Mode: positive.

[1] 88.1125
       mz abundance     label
  41.0391        40 C3H5+ (C2H9N lost)
  43.0181         3
  43.0547        47 C3H7+ (C2H7N lost)
  44.0502        16 C2H6N+ (C3H8 lost)
  46.0655       100 C2H8N+ (C3H6 lost)
  55.9346         3
  55.9567         7
  60.0814         9 C3H10N+ (C2H4 lost)
  69.9378         4
  88.1118        18 precursor
Identity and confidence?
Ion C5H14N+, likely [M+H]+ of C5H13N; structure open.
Ranked candidates for C5H13N [M+H]+: 0.16 N-ethylpropan-1-amine, CCCNCC; 0.08 N,N-dimethylpropan-1-amine, CCCN(C)C; 0.04 N-ethylpropan-2-amine, CCNC(C)C; 0.03 methanidyl-methyl-propan-2-ylazanium, [CH2-][NH+](C)C(C)C; 0.69 not listed

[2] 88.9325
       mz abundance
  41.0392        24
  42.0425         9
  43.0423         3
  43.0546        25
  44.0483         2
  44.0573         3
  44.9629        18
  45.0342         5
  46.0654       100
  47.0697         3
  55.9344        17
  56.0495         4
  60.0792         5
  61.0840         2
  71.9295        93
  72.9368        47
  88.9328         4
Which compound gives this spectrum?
Likely iron adduct ion: FeHO2+.

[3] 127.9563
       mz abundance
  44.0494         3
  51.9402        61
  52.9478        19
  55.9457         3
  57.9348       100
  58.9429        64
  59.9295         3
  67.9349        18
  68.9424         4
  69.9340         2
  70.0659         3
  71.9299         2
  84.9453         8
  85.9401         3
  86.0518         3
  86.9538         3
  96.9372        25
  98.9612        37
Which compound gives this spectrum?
Likely inorganic or metal-containing ion.

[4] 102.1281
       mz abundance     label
  41.0391        11 C3H5+ (C3H11N lost)
  43.0545         3
  44.0500        19 C2H6N+ (C4H10 lost)
  46.0656        46 C2H8N+ (C4H8 lost)
  57.0704         5 C4H9+ (C2H7N lost)
  57.9347         3
  58.0654       100 C3H8N+ (C3H8 lost)
  72.0805        17 C4H10N+ (C2H6 lost)
  73.9381        12
  74.0970        32 C4H12N+ (C2H4 lost)
 102.1279        43 precursor
Which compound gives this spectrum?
[M+H]+ of C6H15N, probably Triethylamine, CCN(CC)CC.
Ranked candidates for C6H15N [M+H]+: 0.80 Triethylamine, CCN(CC)CC; 0.20 not listed

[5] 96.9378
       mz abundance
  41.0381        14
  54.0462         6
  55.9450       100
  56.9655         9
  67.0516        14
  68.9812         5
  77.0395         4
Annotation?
Likely inorganic or metal-containing ion.

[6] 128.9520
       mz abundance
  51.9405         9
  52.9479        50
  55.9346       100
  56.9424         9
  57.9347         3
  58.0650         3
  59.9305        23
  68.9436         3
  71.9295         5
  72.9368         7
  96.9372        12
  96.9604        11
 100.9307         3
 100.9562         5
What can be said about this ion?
Likely inorganic or metal-containing ion.

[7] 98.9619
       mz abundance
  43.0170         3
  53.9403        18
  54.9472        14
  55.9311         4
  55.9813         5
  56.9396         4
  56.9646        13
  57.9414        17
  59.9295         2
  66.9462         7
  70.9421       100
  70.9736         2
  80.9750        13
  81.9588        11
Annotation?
Likely inorganic or metal-containing ion.

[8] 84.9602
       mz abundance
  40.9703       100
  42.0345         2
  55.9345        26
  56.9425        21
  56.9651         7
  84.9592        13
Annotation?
Likely inorganic or metal-containing ion.

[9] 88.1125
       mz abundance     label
  41.0390        34 C3H5+ (C2H9N lost)
  43.0545        28 C3H7+ (C2H7N lost)
  44.0500        11 C2H6N+ (C3H8 lost)
  46.0655       100 C2H8N+ (C3H6 lost)
  55.9572         6
  58.0654         4
  59.9299         2
  60.0812        10 C3H10N+ (C2H4 lost)
  70.9418         5
  88.1119        16 precursor
Which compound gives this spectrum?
Ion C5H14N+, likely [M+H]+ of C5H13N; structure open.
Ranked candidates for C5H13N [M+H]+: 0.16 N-ethylpropan-1-amine, CCCNCC; 0.08 N,N-dimethylpropan-1-amine, CCCN(C)C; 0.04 N-ethylpropan-2-amine, CCNC(C)C; 0.03 methanidyl-methyl-propan-2-ylazanium, [CH2-][NH+](C)C(C)C; 0.69 not listed

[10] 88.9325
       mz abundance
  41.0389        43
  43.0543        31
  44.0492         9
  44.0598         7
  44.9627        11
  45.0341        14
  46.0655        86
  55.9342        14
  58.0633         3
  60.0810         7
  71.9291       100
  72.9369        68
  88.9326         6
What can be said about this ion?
Likely iron adduct ion: FeHO2+.

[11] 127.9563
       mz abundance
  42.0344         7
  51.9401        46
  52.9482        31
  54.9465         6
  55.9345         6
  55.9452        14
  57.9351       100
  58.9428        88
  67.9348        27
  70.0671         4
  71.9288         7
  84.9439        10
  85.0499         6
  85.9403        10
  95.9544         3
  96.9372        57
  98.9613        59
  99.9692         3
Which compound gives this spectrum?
Likely inorganic or metal-containing ion.

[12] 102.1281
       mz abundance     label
  41.0388        13 C3H5+ (C3H11N lost)
  44.0499        17 C2H6N+ (C4H10 lost)
  46.0655        36 C2H8N+ (C4H8 lost)
  57.0694         4
  57.9350         4
  58.0656       100 C3H8N+ (C3H8 lost)
  71.9297         3
  72.0812        12 C4H10N+ (C2H6 lost)
  72.9375         5
  73.9369         4
  73.9546         2
  74.0964        46 C4H12N+ (C2H4 lost)
  84.9356         2
 102.1274        48 precursor
Which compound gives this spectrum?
[M+H]+ of C6H15N, probably Triethylamine, CCN(CC)CC. Likely class: Organonitrogen compounds.
Ranked candidates for C6H15N [M+H]+: 0.80 Triethylamine, CCN(CC)CC; 0.20 not listed

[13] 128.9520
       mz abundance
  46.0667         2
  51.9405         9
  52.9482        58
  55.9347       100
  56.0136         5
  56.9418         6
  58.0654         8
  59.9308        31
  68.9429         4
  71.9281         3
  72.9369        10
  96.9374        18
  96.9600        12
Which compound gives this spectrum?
Likely inorganic or metal-containing ion.

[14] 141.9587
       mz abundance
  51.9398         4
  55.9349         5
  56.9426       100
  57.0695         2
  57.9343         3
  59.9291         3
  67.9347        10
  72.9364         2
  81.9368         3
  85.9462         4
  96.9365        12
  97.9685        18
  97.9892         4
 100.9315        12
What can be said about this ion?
Likely inorganic or metal-containing ion.

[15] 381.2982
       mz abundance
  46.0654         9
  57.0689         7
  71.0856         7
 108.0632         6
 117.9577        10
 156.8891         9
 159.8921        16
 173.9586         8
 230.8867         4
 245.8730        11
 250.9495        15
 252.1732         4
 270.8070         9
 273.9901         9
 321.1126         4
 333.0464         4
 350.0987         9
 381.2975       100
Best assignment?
Tentative composition C21H42NaO4+. This spectrum alone may not be enough to confirm it.

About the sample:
Organism: Homo sapiens
Instrument: 6545 Q-TOF LC/MS
Dose: 05 uL injection
Dataset: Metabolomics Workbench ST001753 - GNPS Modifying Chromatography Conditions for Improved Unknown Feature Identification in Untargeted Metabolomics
Keywords: GNPS
